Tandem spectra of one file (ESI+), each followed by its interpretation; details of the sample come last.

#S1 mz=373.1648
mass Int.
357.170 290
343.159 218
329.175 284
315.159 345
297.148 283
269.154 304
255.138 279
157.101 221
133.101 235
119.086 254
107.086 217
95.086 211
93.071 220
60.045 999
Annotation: Composition C21H25O6+; not identified further. Another ion of the same compound would help confirm this. (p = 0.96). RT = 481 s.
Assigned peaks: 329.175 C20H25O4+ (loss of CO2); 315.159 C19H23O4+ (loss of C2H2O2); 269.154 C18H21O2+; 255.138 C17H19O2+; 157.101 C12H13+; 119.086 C9H11+; 107.086 C8H11+; 95.086 C7H11+; 93.071 C7H9+

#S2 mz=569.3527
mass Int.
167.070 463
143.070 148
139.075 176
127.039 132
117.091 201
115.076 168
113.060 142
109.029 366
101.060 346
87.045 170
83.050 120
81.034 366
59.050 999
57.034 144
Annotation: C27H53O12+; most likely C27H52O12 as [M+H]+. No structure assigned. (p = 0.72). RT = 514 s.
Assigned peaks: 167.070 C9H11O3+; 143.070 C7H11O3+; 139.075 C8H11O2+; 127.039 C6H7O3+; 117.091 C6H13O2+; 115.076 C6H11O2+; 113.060 C6H9O2+; 109.029 C6H5O2+; 101.060 C5H9O2+; 87.045 C4H7O2+; 83.050 C5H7O+; 81.034 C5H5O+; 59.050 C3H7O+; 57.034 C3H5O+

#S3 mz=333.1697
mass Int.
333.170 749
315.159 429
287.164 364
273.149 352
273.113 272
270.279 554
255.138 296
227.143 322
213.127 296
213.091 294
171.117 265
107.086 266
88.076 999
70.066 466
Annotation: Losses from the precursor: H2O to 315.159, CH2O2 to 287.164, C2H4O2 to 273.149, C6H10O5 to 171.117. Low-mass fragments fit 171.117 C13H15+, 107.086 C8H11+, 88.076 C4H10NO+, 70.066 C4H8N+. Commonly read as 70.066 (proline immonium), though other structures fit. RT = 497 s

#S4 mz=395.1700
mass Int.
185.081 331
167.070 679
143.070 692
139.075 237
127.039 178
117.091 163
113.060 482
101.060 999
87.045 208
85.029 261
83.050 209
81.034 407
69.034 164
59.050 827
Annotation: C20H27O8+; most likely C20H26O8 as [M+H]+. No structure assigned. (p = 0.72). RT = 508 s.
Assigned peaks: 185.081 C9H13O4+; 167.070 C9H11O3+; 143.070 C7H11O3+; 139.075 C8H11O2+; 127.039 C6H7O3+; 117.091 C6H13O2+; 113.060 C6H9O2+; 101.060 C5H9O2+; 87.045 C4H7O2+; 85.029 C4H5O2+; 83.050 C5H7O+; 81.034 C5H5O+; 69.034 C4H5O+; 59.050 C3H7O+

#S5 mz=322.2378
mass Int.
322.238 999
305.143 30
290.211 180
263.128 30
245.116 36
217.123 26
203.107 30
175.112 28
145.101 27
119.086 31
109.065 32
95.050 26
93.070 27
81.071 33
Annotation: C19H32NO3+; most likely C19H31NO3 as [M+H]+. No structure assigned. (p = 0.83). RT = 490 s.
Assigned peaks: 322.238 precursor; 290.211 C18H28NO2+ (loss of CH4O); 175.112 C12H15O+; 145.101 C11H13+; 119.086 C9H11+; 109.065 C7H9O+; 95.050 C6H7O+; 93.070 C7H9+; 81.071 C6H9+

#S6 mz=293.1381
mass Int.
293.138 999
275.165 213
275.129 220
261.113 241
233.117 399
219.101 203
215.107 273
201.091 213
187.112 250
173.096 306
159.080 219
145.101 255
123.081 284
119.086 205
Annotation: Composition C16H21O5+; not identified further. (p = 1.00). RT = 514 s.
Assigned peaks: 293.138 precursor; 275.129 C16H19O4+ (loss of H2O); 261.113 C15H17O4+ (loss of CH4O); 215.107 C14H15O2+ (loss of C2H6O3); 201.091 C13H13O2+ (loss of C3H8O3); 187.112 C13H15O+; 173.096 C12H13O+; 159.080 C11H11O+; 145.101 C11H13+; 119.086 C9H11+

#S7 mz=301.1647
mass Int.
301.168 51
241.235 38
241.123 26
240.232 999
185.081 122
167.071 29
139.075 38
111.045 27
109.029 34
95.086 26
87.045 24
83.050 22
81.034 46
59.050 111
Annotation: Tentative composition C15H25O6+. Much of the strong signal is not assigned to this ion. RT = 488 s

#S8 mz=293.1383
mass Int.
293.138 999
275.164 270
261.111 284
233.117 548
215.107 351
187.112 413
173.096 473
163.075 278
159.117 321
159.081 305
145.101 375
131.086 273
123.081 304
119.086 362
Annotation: Composition C16H21O5+; not identified further. (p = 1.00). RT = 492 s.
Assigned peaks: 293.138 precursor; 215.107 C14H15O2+ (loss of C2H6O3); 187.112 C13H15O+; 173.096 C12H13O+; 163.075 C10H11O2+; 159.117 C12H15+; 159.081 C11H11O+; 145.101 C11H13+; 131.086 C10H11+; 119.086 C9H11+

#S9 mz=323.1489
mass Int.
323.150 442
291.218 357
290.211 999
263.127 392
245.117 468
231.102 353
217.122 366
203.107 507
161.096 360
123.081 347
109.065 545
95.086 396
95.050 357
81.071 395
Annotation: C17H23O6+; most likely C17H22O6 as [M+H]+. No structure assigned. (p = 0.94). RT = 492 s.
Assigned peaks: 323.150 precursor; 245.117 C15H17O3+ (loss of C2H6O3); 231.102 C14H15O3+ (loss of C3H8O3); 203.107 C13H15O2+; 161.096 C11H13O+; 109.065 C7H9O+; 95.086 C7H11+; 95.050 C6H7O+; 81.071 C6H9+

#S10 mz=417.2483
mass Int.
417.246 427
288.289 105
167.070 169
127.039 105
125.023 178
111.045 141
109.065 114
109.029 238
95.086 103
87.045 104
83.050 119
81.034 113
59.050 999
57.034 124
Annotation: Tentative composition C21H37O8+. (p = 0.61). RT = 507 s.
Assigned peaks: 417.246 precursor; 167.070 C9H11O3+; 127.039 C6H7O3+; 125.023 C6H5O3+; 111.045 C6H7O2+; 109.065 C7H9O+; 109.029 C6H5O2+; 95.086 C7H11+; 87.045 C4H7O2+; 83.050 C5H7O+; 81.034 C5H5O+; 59.050 C3H7O+; 57.034 C3H5O+

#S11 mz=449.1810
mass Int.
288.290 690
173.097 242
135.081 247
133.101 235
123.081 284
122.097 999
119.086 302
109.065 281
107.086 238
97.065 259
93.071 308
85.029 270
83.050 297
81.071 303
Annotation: Low-mass fragments fit 135.081 C9H11O+, 122.097 C8H12N+, 119.086 C9H11+, 109.065 C7H9O+, 107.086 C8H11+, 97.065 C6H9O+, 93.071 C7H9+, 85.029 C4H5O2+, 83.050 C5H7O+, 81.071 C6H9+. RT = 503 s

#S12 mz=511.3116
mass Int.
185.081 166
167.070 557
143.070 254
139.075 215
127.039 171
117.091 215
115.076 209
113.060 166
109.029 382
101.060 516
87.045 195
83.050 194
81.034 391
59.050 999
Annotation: Tentative composition C24H47O11+. (p = 0.58). RT = 502 s.
Assigned peaks: 185.081 C9H13O4+; 167.070 C9H11O3+; 143.070 C7H11O3+; 139.075 C8H11O2+; 127.039 C6H7O3+; 117.091 C6H13O2+; 115.076 C6H11O2+; 113.060 C6H9O2+; 109.029 C6H5O2+; 101.060 C5H9O2+; 87.045 C4H7O2+; 83.050 C5H7O+; 81.034 C5H5O+; 59.050 C3H7O+

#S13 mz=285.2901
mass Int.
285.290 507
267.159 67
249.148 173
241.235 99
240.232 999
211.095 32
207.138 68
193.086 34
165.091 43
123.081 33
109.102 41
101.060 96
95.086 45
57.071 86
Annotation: [M+H]+ of C17H36N2O; probably N-[3-(Dimethylamino)propyl]dodecanamide, CCCCCCCCCCCC(=O)NCCCN(C)C or a near isomer. (p = 0.79). RT = 481 s.
Assigned peaks: 285.290 precursor; 240.232 C15H30NO+ (loss of C2H7N); 109.102 C8H13+; 95.086 C7H11+; 57.071 C4H9+
Ranked candidates for C17H36N2O [M+H]+: N-[3-(Dimethylamino)propyl]dodecanamide, CCCCCCCCCCCC(=O)NCCCN(C)C (22%); something else (78%)

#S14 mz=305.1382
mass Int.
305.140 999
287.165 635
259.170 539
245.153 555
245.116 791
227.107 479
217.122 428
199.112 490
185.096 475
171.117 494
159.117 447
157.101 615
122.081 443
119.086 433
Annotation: Composition C17H21O5+; not identified further. (p = 1.00). RT = 508 s.
Assigned peaks: 305.140 precursor; 227.107 C15H15O2+ (loss of C2H6O3); 199.112 C14H15O+; 185.096 C13H13O+; 171.117 C13H15+; 159.117 C12H15+; 157.101 C12H13+; 119.086 C9H11+

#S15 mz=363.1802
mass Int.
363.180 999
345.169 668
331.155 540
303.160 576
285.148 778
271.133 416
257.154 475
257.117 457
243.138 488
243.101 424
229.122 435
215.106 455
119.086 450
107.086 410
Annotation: C20H27O6+; most likely C20H26O6 as [M+H]+. No structure assigned. (p = 0.87). RT = 507 s.
Assigned peaks: 363.180 precursor; 331.155 C19H23O5+ (loss of CH4O); 303.160 C18H23O4+ (loss of C2H4O2); 285.148 C18H21O3+ (loss of C2H6O3); 271.133 C17H19O3+ (loss of C3H8O3); 257.154 C17H21O2+; 257.117 C16H17O3+; 243.138 C16H19O2+; 119.086 C9H11+; 107.086 C8H11+

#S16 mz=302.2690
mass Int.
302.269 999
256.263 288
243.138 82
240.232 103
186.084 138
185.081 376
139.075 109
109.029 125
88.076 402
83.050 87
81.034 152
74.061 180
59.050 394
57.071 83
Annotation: [M+H]+ of C17H35NO3; probably CCCCCCCCCCCCCNC(C(=O)O)C(C)O or a near isomer. (p = 0.76). RT = 511 s.
Assigned peaks: 302.269 precursor; 256.263 C16H34NO+ (loss of CH2O2); 240.232 C15H30NO+ (loss of C2H6O2); 139.075 C8H11O2+; 88.076 C4H10NO+; 83.050 C5H7O+; 81.034 C5H5O+; 74.061 C3H8NO+; 59.050 C3H7O+; 57.071 C4H9+
Ranked candidates for C17H35NO3 [M+H]+: CCCCCCCCCCCCCNC(C(=O)O)C(C)O (23%); something else (77%)

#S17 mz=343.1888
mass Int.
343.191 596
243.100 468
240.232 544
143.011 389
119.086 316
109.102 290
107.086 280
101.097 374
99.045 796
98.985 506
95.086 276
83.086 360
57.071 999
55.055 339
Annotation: [M+H]+ of C14H31O7P; a weak lead is bis(2-butoxyethyl) 2-hydroxyethyl phosphate, CCCCOCCOP(=O)(OCCO)OCCOCCCC or something close to it. (p = 0.51). RT = 498 s.
Assigned peaks: 343.191 precursor; 243.100 C8H20O6P+; 143.011 C2H8O5P+; 119.086 C9H11+; 109.102 C8H13+; 107.086 C8H11+; 101.097 C6H13O+; 99.045 C5H7O2+; 98.985 H4O4P+; 95.086 C7H11+; 83.086 C6H11+; 57.071 C4H9+; 55.055 C4H7+
Ranked candidates for C14H31O7P [M+H]+: bis(2-butoxyethyl) 2-hydroxyethyl phosphate, CCCCOCCOP(=O)(OCCO)OCCOCCCC (34%); something else (66%)

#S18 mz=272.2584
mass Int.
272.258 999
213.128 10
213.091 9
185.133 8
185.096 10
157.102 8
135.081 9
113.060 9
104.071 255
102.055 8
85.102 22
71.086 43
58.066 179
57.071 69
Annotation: [M+H]+ of C16H33NO2; probably 2-(Dodecyldimethylammonio)acetate, CCCCCCCCCCCC[N+](C)(C)CC(=O)[O-] or a near isomer. (p = 0.81). RT = 495 s.
Assigned peaks: 272.258 precursor; 104.071 C4H10NO2+; 85.102 C6H13+; 71.086 C5H11+; 58.066 C3H8N+; 57.071 C4H9+
Ranked candidates for C16H33NO2 [M+H]+: 2-(Dodecyldimethylammonio)acetate, CCCCCCCCCCCC[N+](C)(C)CC(=O)[O-] (81%); something else (19%)

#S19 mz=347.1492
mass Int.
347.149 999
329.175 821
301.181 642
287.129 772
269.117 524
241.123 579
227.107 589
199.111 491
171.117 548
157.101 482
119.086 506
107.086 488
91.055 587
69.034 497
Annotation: Composition C19H23O6+; not identified further. (p = 0.99). RT = 501 s.
Assigned peaks: 347.149 precursor; 287.129 C17H19O4+ (loss of C2H4O2); 269.117 C17H17O3+ (loss of C2H6O3); 241.123 C16H17O2+; 227.107 C15H15O2+; 171.117 C13H15+; 157.101 C12H13+; 119.086 C9H11+; 107.086 C8H11+; 91.055 C7H7+; 69.034 C4H5O+

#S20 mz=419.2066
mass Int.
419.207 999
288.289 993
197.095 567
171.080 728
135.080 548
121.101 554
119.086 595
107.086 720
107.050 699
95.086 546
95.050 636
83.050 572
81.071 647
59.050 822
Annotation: C23H31O7+; most likely C23H30O7 as [M+H]+. No structure assigned. (p = 0.80). RT = 504 s.
Assigned peaks: 419.207 precursor; 135.080 C9H11O+; 119.086 C9H11+; 107.086 C8H11+; 107.050 C7H7O+; 95.086 C7H11+; 95.050 C6H7O+; 83.050 C5H7O+; 81.071 C6H9+; 59.050 C3H7O+

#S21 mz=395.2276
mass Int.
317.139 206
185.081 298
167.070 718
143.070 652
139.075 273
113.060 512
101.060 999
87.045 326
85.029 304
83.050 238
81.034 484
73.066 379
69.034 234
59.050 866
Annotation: Tentative composition C18H35O9+. (p = 0.59). RT = 494 s.
Assigned peaks: 185.081 C9H13O4+; 167.070 C9H11O3+; 143.070 C7H11O3+; 139.075 C8H11O2+; 113.060 C6H9O2+; 101.060 C5H9O2+; 87.045 C4H7O2+; 85.029 C4H5O2+; 83.050 C5H7O+; 81.034 C5H5O+; 73.066 C4H9O+; 69.034 C4H5O+; 59.050 C3H7O+

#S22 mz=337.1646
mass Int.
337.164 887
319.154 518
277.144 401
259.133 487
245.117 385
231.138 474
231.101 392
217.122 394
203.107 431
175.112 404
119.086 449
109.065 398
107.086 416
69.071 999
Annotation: C18H25O6+; most likely C18H24O6 as [M+H]+. No structure assigned. (p = 0.86). RT = 484 s.
Assigned peaks: 337.164 precursor; 319.154 C18H23O5+ (loss of H2O); 277.144 C16H21O4+ (loss of C2H4O2); 259.133 C16H19O3+ (loss of C2H6O3); 217.122 C14H17O2+; 203.107 C13H15O2+; 175.112 C12H15O+; 119.086 C9H11+; 109.065 C7H9O+; 107.086 C8H11+; 69.071 C5H9+

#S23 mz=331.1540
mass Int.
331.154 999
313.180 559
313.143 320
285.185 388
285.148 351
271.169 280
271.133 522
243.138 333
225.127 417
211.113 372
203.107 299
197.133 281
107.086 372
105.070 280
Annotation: Composition C19H23O5+; not identified further. (p = 1.00). RT = 506 s.
Assigned peaks: 331.154 precursor; 313.143 C19H21O4+ (loss of H2O); 285.148 C18H21O3+ (loss of CH2O2); 271.133 C17H19O3+ (loss of C2H4O2); 243.138 C16H19O2+ (loss of C3H4O3); 225.127 C16H17O+; 211.113 C15H15O+; 203.107 C13H15O2+; 197.133 C15H17+; 107.086 C8H11+; 105.070 C8H9+

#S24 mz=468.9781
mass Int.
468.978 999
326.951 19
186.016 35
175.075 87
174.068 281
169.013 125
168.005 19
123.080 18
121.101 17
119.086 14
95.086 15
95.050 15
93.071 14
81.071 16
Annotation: Low-mass fragments fit 119.086 C9H11+, 95.086 C7H11+, 95.050 C6H7O+, 93.071 C7H9+, 81.071 C6H9+. RT = 504 s

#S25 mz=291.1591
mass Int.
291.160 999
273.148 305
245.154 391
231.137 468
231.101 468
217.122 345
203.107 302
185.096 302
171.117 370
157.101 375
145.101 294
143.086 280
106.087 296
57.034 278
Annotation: Composition C17H23O4+; not identified further. (p = 1.00). RT = 500 s.
Assigned peaks: 291.160 precursor; 273.148 C17H21O3+ (loss of H2O); 245.154 C16H21O2+ (loss of CH2O2); 217.122 C14H17O2+ (loss of C3H6O2); 203.107 C13H15O2+ (loss of C4H8O2); 185.096 C13H13O+; 171.117 C13H15+; 157.101 C12H13+; 145.101 C11H13+; 143.086 C11H11+; 57.034 C3H5O+

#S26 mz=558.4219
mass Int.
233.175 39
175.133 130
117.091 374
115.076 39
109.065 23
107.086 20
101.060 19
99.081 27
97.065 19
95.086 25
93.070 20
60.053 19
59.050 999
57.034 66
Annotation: [M+NH4]+ of C27H56O10, probably PPG (9), CC(O)COC(C)COC(C)COC(C)COC(C)COC(C)COC(C)COC(C)COC(C)CO. Likely class: Organooxygen compounds. (p = 0.89). RT = 497 s.
Assigned peaks: 175.133 C9H19O3+; 117.091 C6H13O2+; 59.050 C3H7O+; 57.034 C3H5O+
Ranked candidates for C27H56O10 [M+NH4]+: PPG (9), CC(O)COC(C)COC(C)COC(C)COC(C)COC(C)COC(C)COC(C)COC(C)CO (89%); something else (11%)

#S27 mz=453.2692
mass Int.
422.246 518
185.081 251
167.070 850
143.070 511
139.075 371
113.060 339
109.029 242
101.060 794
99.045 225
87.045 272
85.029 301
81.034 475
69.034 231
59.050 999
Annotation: C21H41O10+; most likely C21H40O10 as [M+H]+. No structure assigned. A better scan would help confirm this. (p = 0.71). RT = 488 s.
Assigned peaks: 185.081 C9H13O4+; 167.070 C9H11O3+; 143.070 C7H11O3+; 139.075 C8H11O2+; 113.060 C6H9O2+; 109.029 C6H5O2+; 101.060 C5H9O2+; 99.045 C5H7O2+; 87.045 C4H7O2+; 85.029 C4H5O2+; 81.034 C5H5O+; 69.034 C4H5O+; 59.050 C3H7O+

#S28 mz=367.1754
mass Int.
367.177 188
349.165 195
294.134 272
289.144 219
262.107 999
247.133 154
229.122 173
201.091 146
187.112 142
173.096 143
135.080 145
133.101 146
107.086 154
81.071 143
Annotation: C19H27O7+; most likely C19H26O7 as [M+H]+. No structure assigned. (p = 0.88). RT = 483 s.
Assigned peaks: 367.177 precursor; 349.165 C19H25O6+ (loss of H2O); 289.144 C17H21O4+ (loss of C2H6O3); 247.133 C15H19O3+; 201.091 C13H13O2+; 187.112 C13H15O+; 173.096 C12H13O+; 135.080 C9H11O+; 107.086 C8H11+; 81.071 C6H9+

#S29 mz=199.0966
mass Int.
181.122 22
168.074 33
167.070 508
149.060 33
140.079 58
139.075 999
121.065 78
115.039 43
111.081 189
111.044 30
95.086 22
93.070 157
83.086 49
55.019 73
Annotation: C10H15O4+; most likely C10H14O4 as [M+H]+. No structure assigned. (p = 0.88). RT = 490 s.
Assigned peaks: 167.070 C9H11O3+ (loss of CH4O); 139.075 C8H11O2+ (loss of C2H4O2); 121.065 C8H9O+ (loss of C2H6O3); 115.039 C5H7O3+ (loss of C5H8O); 111.081 C7H11O+ (loss of C3H4O3); 93.070 C7H9+; 83.086 C6H11+; 55.019 C3H3O+

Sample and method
Listed for the study as a whole: Synechococcus, environmental samples
MS platform: Q Exactive
Sample metadata: method: Pos mode, MS2
Data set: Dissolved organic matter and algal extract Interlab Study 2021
Keywords: Marine water, Phytoplankton
Repository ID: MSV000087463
